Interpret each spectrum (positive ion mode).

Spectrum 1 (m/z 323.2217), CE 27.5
57.034 (294, C3H5O+), 57.071 (82, C4H9+), 67.055 (276, C5H7+), 79.055 (146, C6H7+), 81.071 (160, C6H9+), 85.065 (308, C5H9O+), 91.055 (100, C7H7+), 93.070 (120, C7H9+), 95.050 (324, C6H7O+), 105.070 (82, C8H9+), 107.086 (100, C8H11+), 109.065 (300, C7H9O+), 113.060 (999, C6H9O2+), 131.085 (71, C10H11+), 135.080 (254, C9H11O+), 217.159 (73, C15H21O+), 273.185 (139, C18H25O2+), 291.195 (413)
Tentatively the lipid FA 18:4;O2 methyl ester (C19H30O4, [M+H]+). Confidence 0.54.

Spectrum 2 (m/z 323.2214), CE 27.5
55.055 (303, C4H7+), 67.055 (542, C5H7+), 69.071 (239, C5H9+), 79.055 (435, C6H7+), 81.071 (634, C6H9+), 91.055 (538, C7H7+), 93.070 (582, C7H9+), 95.086 (394, C7H11+), 105.070 (424, C8H9+), 107.086 (394, C8H11+), 109.102 (399, C8H13+), 119.086 (239, C9H11+), 133.101 (623, C10H13+), 151.112 (480, C10H15O+), 263.201 (218, C17H27O2+), 273.184 (460), 291.195 (999, C18H27O3+), 323.222 (464, C19H31O4+ (precursor))
Tentatively the lipid FA 18:4;O2 methyl ester (C19H30O4, [M+H]+). Confidence 0.52.

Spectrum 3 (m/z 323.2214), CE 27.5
55.055 (465, C4H7+), 67.055 (872, C5H7+), 69.071 (295, C5H9+), 79.055 (679, C6H7+), 81.071 (999, C6H9+), 83.050 (363, C5H7O+), 91.055 (657, C7H7+), 93.070 (736, C7H9+), 95.086 (425, C7H11+), 105.070 (632, C8H9+), 107.086 (513, C8H11+), 109.102 (575, C8H13+), 133.101 (948, C10H13+), 151.112 (787, C10H15O+), 183.138 (287, C11H19O2+), 273.185 (490, C18H25O2+), 291.195 (832), 323.221 (466, C19H31O4+ (precursor))
Tentatively the lipid FA 18:4;O2 methyl ester (C19H30O4, [M+H]+). Confidence 0.52.

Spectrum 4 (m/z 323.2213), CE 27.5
55.055 (318, C4H7+), 67.055 (209, C5H7+), 69.071 (164, C5H9+), 79.055 (221, C6H7+), 81.071 (206, C6H9+), 83.086 (156, C6H11+), 91.055 (119, C7H7+), 93.070 (183, C7H9+), 97.102 (293, C7H13+), 105.070 (113, C8H9+), 107.086 (164, C8H11+), 123.081 (112, C8H11O+), 125.096 (318, C8H13O+), 203.127 (164, C10H19O4+), 223.132 (114), 273.185 (143, C18H25O2+), 291.195 (999), 305.211 (249)
The ion is C19H31O4+. Confidence 1.00.

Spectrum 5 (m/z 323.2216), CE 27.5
55.055 (103, C4H7+), 57.034 (148, C3H5O+), 57.071 (149, C4H9+), 67.055 (229, C5H7+), 69.071 (454, C5H9+), 79.055 (142, C6H7+), 81.071 (248, C6H9+), 91.055 (193, C7H7+), 93.071 (166, C7H9+), 95.050 (109, C6H7O+), 95.086 (228, C7H11+), 100.051 (999), 105.070 (155, C8H9+), 107.086 (153, C8H11+), 133.101 (124, C10H13+), 196.108 (178), 197.073 (265), 210.043 (410)
The ion is C19H31O4+. Confidence 0.96.

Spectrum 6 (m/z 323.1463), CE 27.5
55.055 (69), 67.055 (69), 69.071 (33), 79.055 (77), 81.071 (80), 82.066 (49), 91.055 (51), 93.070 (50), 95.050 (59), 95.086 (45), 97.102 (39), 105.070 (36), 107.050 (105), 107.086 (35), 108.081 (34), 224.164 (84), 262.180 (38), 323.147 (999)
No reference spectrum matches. No confident formula. Low-mass fragments fit 108.081 C7H10N+, 107.086 C8H11+, 107.050 C7H7O+, 105.070 C8H9+, 97.102 C7H13+, 95.086 C7H11+, 95.050 C6H7O+, 93.070 C7H9+, 91.055 C7H7+, 81.071 C6H9+.

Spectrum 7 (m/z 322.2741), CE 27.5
55.055 (50, C4H7+), 62.061 (999, C2H8NO+), 67.055 (183, C5H7+), 69.071 (45, C5H9+), 79.055 (138, C6H7+), 81.071 (195, C6H9+), 91.055 (61, C7H7+), 93.071 (149, C7H9+), 95.086 (140, C7H11+), 105.070 (49, C8H9+), 107.086 (72, C8H11+), 109.102 (72, C8H13+), 121.101 (70, C9H13+), 131.085 (39), 135.117 (42, C10H15+), 243.212 (44, C18H27+), 261.221 (52), 322.274 (125, C20H36NO2+ (precursor))
Tentatively the lipid NAE 18:3 (C20H35NO2, [M+H]+). Confidence 0.98.

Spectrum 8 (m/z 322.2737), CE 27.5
55.055 (71, C4H7+), 62.061 (999, C2H8NO+), 67.055 (179, C5H7+), 69.071 (53, C5H9+), 79.055 (91, C6H7+), 81.071 (193, C6H9+), 83.086 (30), 91.055 (44, C7H7+), 93.070 (132, C7H9+), 95.086 (135, C7H11+), 105.070 (37), 107.086 (85, C8H11+), 109.102 (63, C8H13+), 121.101 (61, C9H13+), 135.117 (32), 261.220 (36), 291.196 (82), 322.274 (123, C20H36NO2+ (precursor))
Tentatively the lipid NAE 18:3 (C20H35NO2, [M+H]+). Confidence 0.97.

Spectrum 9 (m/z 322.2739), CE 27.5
55.055 (45, C4H7+), 62.061 (999, C2H8NO+), 67.055 (211, C5H7+), 69.071 (51, C5H9+), 79.055 (113, C6H7+), 81.071 (222, C6H9+), 91.055 (58, C7H7+), 93.070 (120, C7H9+), 95.086 (152, C7H11+), 105.070 (37), 107.086 (92, C8H11+), 109.102 (69, C8H13+), 119.086 (34), 121.102 (63, C9H13+), 135.117 (35), 243.211 (33), 261.221 (35), 322.274 (99, C20H36NO2+ (precursor))
Tentatively the lipid NAE 18:3 (C20H35NO2, [M+H]+). Confidence 0.98.

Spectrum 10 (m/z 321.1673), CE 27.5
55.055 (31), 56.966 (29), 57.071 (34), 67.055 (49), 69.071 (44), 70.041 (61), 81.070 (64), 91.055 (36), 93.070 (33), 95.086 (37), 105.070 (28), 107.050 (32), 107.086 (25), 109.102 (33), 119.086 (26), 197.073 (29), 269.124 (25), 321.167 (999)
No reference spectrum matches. No confident formula. Low-mass fragments fit 119.086 C9H11+, 109.102 C8H13+, 107.086 C8H11+, 107.050 C7H7O+, 105.070 C8H9+, 95.086 C7H11+, 93.070 C7H9+, 91.055 C7H7+, 81.070 C6H9+, 69.071 C5H9+.

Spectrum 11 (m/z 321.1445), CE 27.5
67.055 (148, C5H7+), 81.034 (141, C5H5O+), 81.071 (150, C6H9+), 93.070 (102, C7H9+), 95.050 (92, C6H7O+), 107.049 (140, C7H7O+), 121.065 (116, C8H9O+), 122.060 (98, C7H8NO+), 164.071 (228, C9H10NO2+), 216.102 (104, C13H14NO2+), 229.134 (327, C14H17N2O+), 230.117 (168, C14H16NO2+), 257.128 (975, C15H17N2O2+), 258.112 (745, C15H16NO3+), 285.124 (104, C16H17N2O3+), 286.106 (93), 303.133 (498), 304.117 (999)
The ion is C16H21N2O5+. Confidence 1.00.

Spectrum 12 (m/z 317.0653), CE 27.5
92.026 (37, C6H4O+•), 93.034 (31, C6H5O+), 121.029 (26, C7H5O2+), 139.039 (15, C7H7O3+), 153.018 (177, C7H5O4+), 203.033 (17, C11H7O4+), 217.049 (34, C12H9O4+), 228.041 (35, C13H8O4+•), 229.049 (81, C13H9O4+), 231.029 (15, C12H7O5+), 245.044 (42, C13H9O5+), 246.052 (39, C13H10O5+•), 257.044 (50, C14H9O5+), 273.039 (41), 274.047 (79), 285.039 (76), 302.042 (214), 317.065 (999, C16H13O7+ (precursor))
The ion is C16H13O7+. Likely class: Flavonoids. Confidence 1.00.

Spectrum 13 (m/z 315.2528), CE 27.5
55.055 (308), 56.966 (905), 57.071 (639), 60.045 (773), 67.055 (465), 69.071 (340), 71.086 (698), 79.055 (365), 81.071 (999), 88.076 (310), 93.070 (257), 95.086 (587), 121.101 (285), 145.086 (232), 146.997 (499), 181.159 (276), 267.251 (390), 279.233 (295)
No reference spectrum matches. No confident formula. Neutral losses: 2 H2O to 279.233, CH4S to 267.251. Low-mass fragments fit 95.086 C7H11+, 93.070 C7H9+, 88.076 C4H10NO+, 81.071 C6H9+, 79.055 C6H7+, 69.071 C5H9+.

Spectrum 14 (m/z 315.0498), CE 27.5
115.054 (34, C9H7+), 161.059 (46), 167.034 (31, C8H7O4+), 171.044 (59, C11H7O2+), 175.075 (45), 188.047 (126, C11H8O3+•), 203.070 (96), 216.042 (214, C12H8O4+•), 217.049 (33), 227.118 (62), 231.065 (460, C13H11O4+), 244.036 (80, C13H8O5+•), 255.113 (44), 259.060 (500, C14H11O5+), 272.032 (69, C14H8O6+•), 287.055 (505), 287.138 (38), 315.049 (999, C16H11O7+ (precursor))
The ion is C16H11O7+. Confidence 1.00.

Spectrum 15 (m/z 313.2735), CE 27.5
55.055 (58, C4H7+), 57.034 (168, C3H5O+), 57.071 (599, C4H9+), 67.055 (116, C5H7+), 69.071 (90, C5H9+), 71.086 (361, C5H11+), 81.071 (141, C6H9+), 83.086 (114, C6H11+), 85.102 (196, C6H13+), 89.060 (26), 95.086 (210, C7H11+), 97.102 (53, C7H13+), 103.076 (16), 109.102 (92, C8H13+), 123.117 (48, C9H15+), 239.237 (30, C16H31O+), 257.248 (43, C16H33O2+), 313.274 (999, C19H37O3+ (precursor))
Likely the lipid MG 16:0 (C19H38O4, [M+H-H2O]+). Confidence 0.84.

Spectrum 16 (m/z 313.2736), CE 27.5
55.055 (82, C4H7+), 57.034 (202, C3H5O+), 57.071 (696, C4H9+), 67.055 (135, C5H7+), 69.071 (108, C5H9+), 69.908 (44), 71.086 (420, C5H11+), 81.071 (144, C6H9+), 83.086 (143, C6H11+), 85.102 (226, C6H13+), 89.060 (43), 95.086 (243, C7H11+), 97.102 (71, C7H13+), 109.102 (105, C8H13+), 123.117 (61, C9H15+), 239.237 (47, C16H31O+), 257.248 (58, C16H33O2+), 313.274 (999, C19H37O3+ (precursor))
Likely the lipid MG 16:0 (C19H38O4, [M+H-H2O]+). Confidence 0.84.

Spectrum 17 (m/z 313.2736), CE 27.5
55.055 (103, C4H7+), 57.034 (280, C3H5O+), 57.071 (855, C4H9+), 67.055 (164, C5H7+), 69.071 (155, C5H9+), 71.086 (474, C5H11+), 81.071 (217, C6H9+), 83.086 (174, C6H11+), 85.102 (279, C6H13+), 89.060 (42), 95.086 (327, C7H11+), 97.102 (90, C7H13+), 103.076 (31), 109.102 (130, C8H13+), 123.117 (74, C9H15+), 239.236 (53), 257.247 (85), 313.274 (999, C19H37O3+ (precursor))
Likely the lipid MG 16:0 (C19H38O4, [M+H-H2O]+). Confidence 0.84.

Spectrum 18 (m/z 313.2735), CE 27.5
55.055 (49, C4H7+), 57.034 (85, C3H5O+), 57.071 (475, C4H9+), 67.055 (88, C5H7+), 69.071 (68, C5H9+), 71.086 (282, C5H11+), 81.071 (114, C6H9+), 83.086 (79, C6H11+), 85.102 (165, C6H13+), 89.060 (12), 95.086 (156, C7H11+), 97.102 (38, C7H13+), 109.102 (61, C8H13+), 123.117 (28, C9H15+), 137.133 (12), 239.237 (26, C16H31O+), 257.247 (17), 313.274 (999, C19H37O3+ (precursor))
Likely the lipid MG 16:0 (C19H38O4, [M+H-H2O]+). Confidence 0.84.

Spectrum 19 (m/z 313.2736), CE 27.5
55.055 (105, C4H7+), 57.034 (221, C3H5O+), 57.071 (681, C4H9+), 67.055 (154, C5H7+), 69.071 (111, C5H9+), 71.086 (400, C5H11+), 81.071 (188, C6H9+), 83.086 (164, C6H11+), 85.102 (264, C6H13+), 89.060 (33), 95.086 (268, C7H11+), 97.102 (68, C7H13+), 103.075 (26), 109.102 (111, C8H13+), 123.117 (61, C9H15+), 239.237 (39, C16H31O+), 257.248 (48, C16H33O2+), 313.274 (999, C19H37O3+ (precursor))
Likely the lipid MG 16:0 (C19H38O4, [M+H-H2O]+). Confidence 0.84.

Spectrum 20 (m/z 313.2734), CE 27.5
55.055 (92, C4H7+), 57.034 (240, C3H5O+), 57.071 (724, C4H9+), 67.055 (135, C5H7+), 69.071 (127, C5H9+), 71.086 (410, C5H11+), 81.070 (150, C6H9+), 83.086 (120, C6H11+), 85.102 (208, C6H13+), 89.060 (34), 95.086 (228, C7H11+), 97.102 (78, C7H13+), 103.076 (21), 109.101 (105, C8H13+), 123.117 (63, C9H15+), 239.236 (39), 257.248 (50, C16H33O2+), 313.273 (999, C19H37O3+ (precursor))
Likely the lipid MG 16:0 (C19H38O4, [M+H-H2O]+). Confidence 0.84.

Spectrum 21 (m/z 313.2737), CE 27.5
55.055 (108, C4H7+), 57.034 (256, C3H5O+), 57.071 (780, C4H9+), 67.055 (149, C5H7+), 69.071 (138, C5H9+), 71.086 (517, C5H11+), 81.071 (210, C6H9+), 83.086 (161, C6H11+), 85.102 (264, C6H13+), 89.060 (40), 95.086 (293, C7H11+), 97.102 (81, C7H13+), 103.076 (33, C5H11O2+), 109.102 (144, C8H13+), 123.117 (55, C9H15+), 239.237 (34, C16H31O+), 257.247 (93, C16H33O2+), 313.274 (999, C19H37O3+ (precursor))
Likely the lipid MG 16:0 (C19H38O4, [M+H-H2O]+). Confidence 0.84.

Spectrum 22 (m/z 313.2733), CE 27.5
55.055 (81, C4H7+), 57.034 (219, C3H5O+), 57.071 (647, C4H9+), 67.055 (125, C5H7+), 69.071 (111, C5H9+), 71.086 (403, C5H11+), 81.071 (192, C6H9+), 83.086 (142, C6H11+), 85.102 (211, C6H13+), 89.060 (37), 95.086 (256, C7H11+), 97.102 (71, C7H13+), 103.076 (32, C5H11O2+), 109.101 (114, C8H13+), 123.117 (42, C9H15+), 239.236 (49), 257.247 (73, C16H33O2+), 313.273 (999, C19H37O3+ (precursor))
Likely the lipid MG 16:0 (C19H38O4, [M+H-H2O]+). Confidence 0.84.

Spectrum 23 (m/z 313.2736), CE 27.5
55.055 (101, C4H7+), 57.034 (284, C3H5O+), 57.071 (799, C4H9+), 67.055 (153, C5H7+), 69.071 (106, C5H9+), 71.086 (487, C5H11+), 81.071 (197, C6H9+), 83.086 (220, C6H11+), 85.102 (287, C6H13+), 89.060 (41), 95.086 (304, C7H11+), 97.102 (57, C7H13+), 103.076 (29), 109.102 (129, C8H13+), 123.117 (40, C9H15+), 239.237 (56), 257.247 (60), 313.274 (999, C19H37O3+ (precursor))
Likely the lipid MG 16:0 (C19H38O4, [M+H-H2O]+). Confidence 0.84.

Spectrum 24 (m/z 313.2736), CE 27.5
55.055 (109, C4H7+), 57.034 (243, C3H5O+), 57.071 (791, C4H9+), 67.055 (144, C5H7+), 69.071 (133, C5H9+), 71.086 (527, C5H11+), 81.071 (184, C6H9+), 83.086 (145, C6H11+), 85.102 (257, C6H13+), 89.060 (53), 95.086 (269, C7H11+), 97.102 (71, C7H13+), 109.102 (131, C8H13+), 111.117 (23), 123.117 (58, C9H15+), 239.237 (49, C16H31O+), 257.247 (61), 313.274 (999, C19H37O3+ (precursor))
Likely the lipid MG 16:0 (C19H38O4, [M+H-H2O]+). Confidence 0.84.

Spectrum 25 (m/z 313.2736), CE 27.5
55.055 (100, C4H7+), 57.034 (247, C3H5O+), 57.071 (816, C4H9+), 67.055 (141, C5H7+), 69.071 (115, C5H9+), 71.086 (461, C5H11+), 81.071 (187, C6H9+), 83.086 (159, C6H11+), 85.102 (292, C6H13+), 89.060 (39), 95.086 (290, C7H11+), 97.102 (87, C7H13+), 103.076 (29), 109.102 (134, C8H13+), 123.117 (74, C9H15+), 239.237 (42, C16H31O+), 257.248 (68, C16H33O2+), 313.274 (999, C19H37O3+ (precursor))
Likely the lipid MG 16:0 (C19H38O4, [M+H-H2O]+). Confidence 0.84.

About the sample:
Source given for the study: Cucurbita moschata
Instrument: Q Exactive
Study: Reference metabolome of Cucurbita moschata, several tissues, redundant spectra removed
